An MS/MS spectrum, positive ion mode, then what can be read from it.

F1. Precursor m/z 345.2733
226.216 100 C14H28NO+
345.274 90 C18H37N2O4+ precursor
227.220 13
Interpretation: Likely formula C18H36N2O4 ([M+H]+, ion C18H37N2O4+). Eluted at 4.6 min.
Candidates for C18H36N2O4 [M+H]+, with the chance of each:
- CCCCCCCCCCCC(=O)NCCN(CCO)CC(=O)O, p=15%
- not listed, p=85%

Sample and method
Organism or sample type: Homo sapiens
MS platform: maXis
Preparation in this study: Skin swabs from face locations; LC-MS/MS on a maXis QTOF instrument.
Time: day 14, 84 hours after use
Material: facial skin swab
Treatment: Colgate facial cleanser
Project: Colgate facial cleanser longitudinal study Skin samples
